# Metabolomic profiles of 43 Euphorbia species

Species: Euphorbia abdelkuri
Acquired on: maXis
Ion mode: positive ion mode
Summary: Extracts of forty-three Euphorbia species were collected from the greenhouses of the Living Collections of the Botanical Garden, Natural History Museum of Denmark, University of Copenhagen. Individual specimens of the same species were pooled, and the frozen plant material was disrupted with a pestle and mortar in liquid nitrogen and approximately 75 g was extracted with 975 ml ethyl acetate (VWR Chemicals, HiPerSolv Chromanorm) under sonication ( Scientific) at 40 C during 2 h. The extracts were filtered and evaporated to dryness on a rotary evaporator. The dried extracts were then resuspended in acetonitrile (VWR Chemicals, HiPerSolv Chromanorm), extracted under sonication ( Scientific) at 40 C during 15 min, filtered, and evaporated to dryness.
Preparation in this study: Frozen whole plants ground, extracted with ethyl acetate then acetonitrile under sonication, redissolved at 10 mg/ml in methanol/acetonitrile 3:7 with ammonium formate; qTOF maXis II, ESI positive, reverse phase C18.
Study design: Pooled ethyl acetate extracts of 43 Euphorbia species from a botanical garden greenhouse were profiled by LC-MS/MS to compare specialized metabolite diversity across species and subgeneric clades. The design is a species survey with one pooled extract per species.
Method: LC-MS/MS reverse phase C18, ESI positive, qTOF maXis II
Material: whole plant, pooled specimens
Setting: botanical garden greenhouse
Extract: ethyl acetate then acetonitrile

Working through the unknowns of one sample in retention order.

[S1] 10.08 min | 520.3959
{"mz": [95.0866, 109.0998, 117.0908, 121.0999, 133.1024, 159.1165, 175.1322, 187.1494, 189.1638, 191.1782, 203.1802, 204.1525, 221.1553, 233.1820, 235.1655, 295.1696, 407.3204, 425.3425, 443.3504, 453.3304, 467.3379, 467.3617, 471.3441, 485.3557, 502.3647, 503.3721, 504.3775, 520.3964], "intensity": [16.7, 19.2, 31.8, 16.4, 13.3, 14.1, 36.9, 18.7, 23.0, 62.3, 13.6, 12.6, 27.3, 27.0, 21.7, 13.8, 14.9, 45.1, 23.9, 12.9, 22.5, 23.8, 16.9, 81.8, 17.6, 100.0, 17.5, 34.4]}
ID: Ion formula probably C31H54NO5+.

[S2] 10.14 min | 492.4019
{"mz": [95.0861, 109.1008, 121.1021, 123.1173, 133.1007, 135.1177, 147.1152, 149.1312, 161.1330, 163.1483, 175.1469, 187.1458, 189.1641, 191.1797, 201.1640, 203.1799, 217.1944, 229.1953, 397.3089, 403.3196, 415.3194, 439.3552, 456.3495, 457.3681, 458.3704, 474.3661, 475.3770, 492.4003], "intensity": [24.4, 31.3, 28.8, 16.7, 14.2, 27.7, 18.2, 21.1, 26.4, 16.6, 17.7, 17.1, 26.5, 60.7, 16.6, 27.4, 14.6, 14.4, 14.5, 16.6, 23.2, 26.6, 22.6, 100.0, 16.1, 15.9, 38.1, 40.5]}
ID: Fragments with one fitting formula: 147.1152 C11H15+, 133.1007 C10H13+, 109.1008 C8H13+.

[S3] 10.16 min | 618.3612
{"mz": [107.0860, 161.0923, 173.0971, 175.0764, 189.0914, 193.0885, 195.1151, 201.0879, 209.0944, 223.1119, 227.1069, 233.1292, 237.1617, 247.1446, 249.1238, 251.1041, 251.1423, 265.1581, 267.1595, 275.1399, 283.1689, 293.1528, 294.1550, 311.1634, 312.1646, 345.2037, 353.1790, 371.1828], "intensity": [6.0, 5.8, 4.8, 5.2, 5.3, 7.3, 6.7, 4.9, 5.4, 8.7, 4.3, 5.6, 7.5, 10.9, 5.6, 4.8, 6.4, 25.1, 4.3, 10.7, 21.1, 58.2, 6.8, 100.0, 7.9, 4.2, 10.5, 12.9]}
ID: Formula candidates: C29H57NNaO9S+ 0.13.

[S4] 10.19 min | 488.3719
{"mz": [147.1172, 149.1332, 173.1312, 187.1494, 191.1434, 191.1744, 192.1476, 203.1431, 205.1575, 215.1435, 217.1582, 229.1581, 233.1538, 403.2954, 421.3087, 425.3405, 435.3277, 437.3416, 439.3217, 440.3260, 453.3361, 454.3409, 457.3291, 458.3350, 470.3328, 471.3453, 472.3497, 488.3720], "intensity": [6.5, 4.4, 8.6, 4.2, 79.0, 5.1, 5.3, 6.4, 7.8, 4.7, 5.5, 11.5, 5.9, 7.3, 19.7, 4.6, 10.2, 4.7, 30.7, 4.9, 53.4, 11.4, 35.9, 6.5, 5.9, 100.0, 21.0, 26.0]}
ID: Ion C30H50NO4+, likely [M+NH4]+ of C30H46O4; structure open.

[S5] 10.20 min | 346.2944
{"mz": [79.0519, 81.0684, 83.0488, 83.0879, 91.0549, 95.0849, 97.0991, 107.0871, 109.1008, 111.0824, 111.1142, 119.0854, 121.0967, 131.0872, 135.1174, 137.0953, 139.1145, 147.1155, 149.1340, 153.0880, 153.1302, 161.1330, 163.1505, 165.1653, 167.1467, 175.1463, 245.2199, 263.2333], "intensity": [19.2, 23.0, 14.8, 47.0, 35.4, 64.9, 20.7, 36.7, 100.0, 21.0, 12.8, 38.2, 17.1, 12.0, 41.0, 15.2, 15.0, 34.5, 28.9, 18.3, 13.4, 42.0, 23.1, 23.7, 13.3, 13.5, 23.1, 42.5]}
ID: Fragments with one fitting formula: 137.0953 C9H13O+, 119.0854 C9H11+, 109.1008 C8H13+, 95.0849 C7H11+, 83.0488 C5H7O+.

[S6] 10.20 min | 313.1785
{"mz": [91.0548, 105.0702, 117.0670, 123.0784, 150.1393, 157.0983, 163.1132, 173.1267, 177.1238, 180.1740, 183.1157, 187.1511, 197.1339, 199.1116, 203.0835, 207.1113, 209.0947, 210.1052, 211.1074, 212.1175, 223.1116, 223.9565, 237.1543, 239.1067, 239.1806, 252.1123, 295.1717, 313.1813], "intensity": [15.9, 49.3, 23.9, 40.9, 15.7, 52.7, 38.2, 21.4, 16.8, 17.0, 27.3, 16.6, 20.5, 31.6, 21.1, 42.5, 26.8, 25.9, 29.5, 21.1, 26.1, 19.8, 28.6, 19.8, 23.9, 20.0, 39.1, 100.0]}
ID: Unknown.

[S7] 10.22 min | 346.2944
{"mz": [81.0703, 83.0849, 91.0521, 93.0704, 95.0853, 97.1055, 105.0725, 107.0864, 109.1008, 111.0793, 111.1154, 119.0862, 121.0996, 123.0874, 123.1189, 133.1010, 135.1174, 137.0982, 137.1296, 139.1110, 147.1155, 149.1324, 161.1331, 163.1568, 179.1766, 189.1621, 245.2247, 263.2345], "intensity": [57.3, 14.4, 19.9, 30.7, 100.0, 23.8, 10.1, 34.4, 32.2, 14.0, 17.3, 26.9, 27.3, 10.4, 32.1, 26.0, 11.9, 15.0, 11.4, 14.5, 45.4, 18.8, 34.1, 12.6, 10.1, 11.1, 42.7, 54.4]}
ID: Fragments with one fitting formula: 139.1110 C9H15O+, 133.1010 C10H13+, 111.1154 C8H15+, 109.1008 C8H13+, 95.0853 C7H11+, 83.0849 C6H11+.

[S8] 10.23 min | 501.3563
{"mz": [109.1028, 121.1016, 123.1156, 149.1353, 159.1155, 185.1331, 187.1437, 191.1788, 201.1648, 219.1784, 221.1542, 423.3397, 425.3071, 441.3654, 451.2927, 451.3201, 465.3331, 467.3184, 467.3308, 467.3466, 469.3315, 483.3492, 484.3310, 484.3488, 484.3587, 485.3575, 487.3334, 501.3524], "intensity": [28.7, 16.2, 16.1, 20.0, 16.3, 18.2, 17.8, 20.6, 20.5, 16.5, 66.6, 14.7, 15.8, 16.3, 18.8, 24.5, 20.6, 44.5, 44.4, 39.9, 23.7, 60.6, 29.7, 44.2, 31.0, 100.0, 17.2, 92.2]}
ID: Ion formula probably C31H49O5+. A better scan would help confirm this.

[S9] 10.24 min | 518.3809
{"mz": [145.1006, 147.1183, 157.1005, 159.1193, 173.1325, 175.1490, 185.1347, 187.1474, 191.1397, 199.1482, 203.1428, 205.1576, 213.1642, 215.1427, 217.1565, 221.1532, 222.1585, 229.1563, 233.1537, 451.3181, 455.3526, 469.3309, 483.3455, 487.3395, 488.3450, 501.3536, 502.3606, 518.3822], "intensity": [8.7, 6.2, 7.6, 6.4, 7.3, 7.0, 6.8, 9.6, 5.7, 10.6, 17.4, 7.6, 7.9, 9.2, 6.6, 100.0, 9.9, 26.1, 6.5, 15.4, 6.8, 26.8, 22.6, 47.9, 7.8, 94.3, 16.6, 14.1], "label": ["C11H13+", "", "C12H13+", "", "", "", "", "C14H19+", "", "", "", "C14H21O+", "", "", "C15H21O+", "", "", "C16H21O+", "", "C30H43O3+ (loss of CH9NO2)", "", "", "C31H47O4+ (loss of H2O + NH3)", "C30H47O5+ (loss of CH5N)", "", "C31H49O5+ (loss of NH3)", "C31H50O5+•", "C31H52NO5+ (precursor)"]}
ID: Ion formula probably C31H52NO5+. Confidence 0.63.

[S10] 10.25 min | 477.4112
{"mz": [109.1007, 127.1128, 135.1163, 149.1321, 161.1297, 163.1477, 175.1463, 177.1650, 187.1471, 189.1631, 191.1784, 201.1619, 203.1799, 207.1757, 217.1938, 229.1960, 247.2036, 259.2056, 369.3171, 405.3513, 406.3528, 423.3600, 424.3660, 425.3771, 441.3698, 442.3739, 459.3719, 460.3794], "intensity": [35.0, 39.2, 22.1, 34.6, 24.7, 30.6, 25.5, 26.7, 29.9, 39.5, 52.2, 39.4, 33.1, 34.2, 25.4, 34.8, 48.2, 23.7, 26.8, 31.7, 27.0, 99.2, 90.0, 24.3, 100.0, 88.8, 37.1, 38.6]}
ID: Ion C30H54NO3+, likely [M+NH4]+ of C30H50O3; structure open. What was isolated is the M+1 isotope of that ion. Confidence 0.84.

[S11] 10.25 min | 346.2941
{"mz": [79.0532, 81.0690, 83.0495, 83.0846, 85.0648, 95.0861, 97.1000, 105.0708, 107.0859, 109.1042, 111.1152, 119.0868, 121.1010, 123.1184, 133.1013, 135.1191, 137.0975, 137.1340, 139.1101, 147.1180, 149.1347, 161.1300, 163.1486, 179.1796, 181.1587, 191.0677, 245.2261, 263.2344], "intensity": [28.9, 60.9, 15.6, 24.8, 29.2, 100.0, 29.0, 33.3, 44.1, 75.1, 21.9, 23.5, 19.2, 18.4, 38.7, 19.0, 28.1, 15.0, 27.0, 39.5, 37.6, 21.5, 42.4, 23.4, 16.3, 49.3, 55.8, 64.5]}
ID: Fragments with one fitting formula: 97.1000 C7H13+, 85.0648 C5H9O+, 83.0846 C6H11+, 81.0690 C6H9+, 79.0532 C6H7+.

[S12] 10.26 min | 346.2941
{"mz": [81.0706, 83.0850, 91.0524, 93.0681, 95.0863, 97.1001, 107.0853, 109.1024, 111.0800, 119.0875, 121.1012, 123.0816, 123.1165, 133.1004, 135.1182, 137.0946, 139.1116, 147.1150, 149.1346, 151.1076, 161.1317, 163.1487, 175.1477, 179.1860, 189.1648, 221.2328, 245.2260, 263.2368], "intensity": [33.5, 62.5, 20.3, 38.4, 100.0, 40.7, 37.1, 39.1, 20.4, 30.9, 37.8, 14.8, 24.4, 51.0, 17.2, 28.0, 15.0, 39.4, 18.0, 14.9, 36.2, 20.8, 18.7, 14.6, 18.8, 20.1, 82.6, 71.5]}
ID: Fragments with one fitting formula: 139.1116 C9H15O+, 133.1004 C10H13+, 123.1165 C9H15+, 111.0800 C7H11O+, 107.0853 C8H11+, 97.1001 C7H13+, 83.0850 C6H11+.

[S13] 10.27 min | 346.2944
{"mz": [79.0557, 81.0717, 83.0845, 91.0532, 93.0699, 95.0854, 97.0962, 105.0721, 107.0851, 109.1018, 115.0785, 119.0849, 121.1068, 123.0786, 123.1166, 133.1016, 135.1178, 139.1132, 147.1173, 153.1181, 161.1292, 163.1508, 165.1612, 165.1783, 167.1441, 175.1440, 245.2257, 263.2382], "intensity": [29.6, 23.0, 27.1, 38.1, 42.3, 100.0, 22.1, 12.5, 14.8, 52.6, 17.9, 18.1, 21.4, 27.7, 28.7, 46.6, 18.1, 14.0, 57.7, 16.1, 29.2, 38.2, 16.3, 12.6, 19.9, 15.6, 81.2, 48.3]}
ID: Fragments with one fitting formula: 123.1166 C9H15+, 119.0849 C9H11+, 107.0851 C8H11+, 95.0854 C7H11+, 93.0699 C7H9+, 91.0532 C7H7+, 83.0845 C6H11+. Commonly read as 91.0532 (benzyl or tropylium), though other structures fit.

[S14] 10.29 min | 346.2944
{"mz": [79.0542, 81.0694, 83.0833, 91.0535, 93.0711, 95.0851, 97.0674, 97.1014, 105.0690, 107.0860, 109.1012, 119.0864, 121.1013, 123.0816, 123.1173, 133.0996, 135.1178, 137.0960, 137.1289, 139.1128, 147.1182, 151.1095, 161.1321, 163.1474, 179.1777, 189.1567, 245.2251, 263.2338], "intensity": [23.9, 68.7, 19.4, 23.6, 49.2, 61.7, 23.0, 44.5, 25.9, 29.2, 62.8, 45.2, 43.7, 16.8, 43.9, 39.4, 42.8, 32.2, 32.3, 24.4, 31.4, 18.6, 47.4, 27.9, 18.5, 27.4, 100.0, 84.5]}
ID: Fragments with one fitting formula: 133.0996 C10H13+, 109.1012 C8H13+, 105.0690 C8H9+, 95.0851 C7H11+, 91.0535 C7H7+, 81.0694 C6H9+, 79.0542 C6H7+. Commonly read as 91.0535 (benzyl or tropylium), though other structures fit.

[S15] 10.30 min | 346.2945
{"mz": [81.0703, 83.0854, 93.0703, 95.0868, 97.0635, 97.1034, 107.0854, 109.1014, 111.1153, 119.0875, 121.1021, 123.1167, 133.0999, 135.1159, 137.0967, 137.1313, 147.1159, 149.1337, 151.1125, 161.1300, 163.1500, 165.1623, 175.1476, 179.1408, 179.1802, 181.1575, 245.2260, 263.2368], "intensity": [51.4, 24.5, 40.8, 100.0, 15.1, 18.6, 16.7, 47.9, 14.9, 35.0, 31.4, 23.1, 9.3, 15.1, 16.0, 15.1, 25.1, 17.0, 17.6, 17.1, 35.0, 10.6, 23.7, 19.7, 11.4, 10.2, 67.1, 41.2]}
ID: Fragments with one fitting formula: 137.1313 C10H17+, 135.1159 C10H15+, 133.0999 C10H13+, 123.1167 C9H15+, 111.1153 C8H15+, 107.0854 C8H11+, 83.0854 C6H11+.

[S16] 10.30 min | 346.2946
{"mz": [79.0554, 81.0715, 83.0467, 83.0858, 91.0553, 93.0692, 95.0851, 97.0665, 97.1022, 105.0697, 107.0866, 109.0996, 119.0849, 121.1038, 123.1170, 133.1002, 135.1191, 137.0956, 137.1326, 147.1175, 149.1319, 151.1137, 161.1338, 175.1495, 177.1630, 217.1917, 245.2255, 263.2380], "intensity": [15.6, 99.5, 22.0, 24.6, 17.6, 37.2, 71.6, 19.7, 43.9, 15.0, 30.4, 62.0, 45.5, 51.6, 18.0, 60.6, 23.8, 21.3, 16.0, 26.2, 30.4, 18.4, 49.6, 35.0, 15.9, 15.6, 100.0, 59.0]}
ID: Fragments with one fitting formula: 137.0956 C9H13O+, 133.1002 C10H13+, 119.0849 C9H11+, 105.0697 C8H9+, 95.0851 C7H11+, 93.0692 C7H9+.

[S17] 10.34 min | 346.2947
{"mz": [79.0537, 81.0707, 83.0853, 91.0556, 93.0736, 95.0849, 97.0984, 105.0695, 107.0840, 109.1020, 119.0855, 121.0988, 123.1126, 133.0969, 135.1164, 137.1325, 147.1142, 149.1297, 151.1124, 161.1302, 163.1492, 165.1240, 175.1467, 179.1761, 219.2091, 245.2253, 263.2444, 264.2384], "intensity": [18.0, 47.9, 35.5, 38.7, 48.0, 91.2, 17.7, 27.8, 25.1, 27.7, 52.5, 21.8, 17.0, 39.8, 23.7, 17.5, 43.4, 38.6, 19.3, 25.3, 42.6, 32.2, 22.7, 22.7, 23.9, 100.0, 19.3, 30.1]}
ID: Fragments with one fitting formula: 135.1164 C10H15+, 105.0695 C8H9+, 95.0849 C7H11+, 83.0853 C6H11+, 79.0537 C6H7+.

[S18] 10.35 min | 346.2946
{"mz": [81.0690, 83.0838, 93.0689, 95.0866, 97.0645, 97.1006, 107.0842, 109.0997, 110.1045, 113.1044, 119.0854, 121.0993, 123.1139, 125.0320, 133.0989, 147.1168, 149.1324, 151.1500, 155.1428, 161.1313, 163.1535, 165.1617, 169.1592, 177.1665, 181.1876, 219.2042, 245.2253, 263.2352], "intensity": [37.1, 19.5, 53.2, 100.0, 40.7, 27.1, 33.6, 64.6, 14.5, 19.1, 51.6, 49.9, 25.4, 16.6, 20.5, 30.2, 35.6, 25.4, 19.9, 32.7, 15.5, 15.3, 17.4, 22.6, 23.1, 15.3, 85.4, 91.6], "label": ["C6H9+", "", "C7H9+", "", "C6H9O+", "C7H13+", "C8H11+", "C8H13+", "", "", "C9H11+", "", "", "", "", "C11H15+", "", "", "C10H19O+", "C12H17+", "", "", "", "", "", "", "C18H29+", "C18H31O+ (loss of CH9NO3)"]}
ID: Ion C19H40NO4+, likely [M+NH4]+ of C19H36O4; structure open. Confidence 0.92.

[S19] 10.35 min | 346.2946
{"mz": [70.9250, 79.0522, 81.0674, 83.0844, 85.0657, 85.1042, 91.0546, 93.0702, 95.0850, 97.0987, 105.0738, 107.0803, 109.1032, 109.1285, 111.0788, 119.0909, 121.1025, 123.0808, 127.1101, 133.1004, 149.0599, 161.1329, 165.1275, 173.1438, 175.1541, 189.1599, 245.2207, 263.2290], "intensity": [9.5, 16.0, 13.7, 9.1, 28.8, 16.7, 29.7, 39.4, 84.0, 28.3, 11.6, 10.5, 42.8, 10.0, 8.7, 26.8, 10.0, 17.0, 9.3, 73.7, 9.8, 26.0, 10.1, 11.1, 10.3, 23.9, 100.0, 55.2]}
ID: Composition C19H40NO4+; not identified further. A better scan would help confirm this. Much of the strong signal is not assigned to this ion.
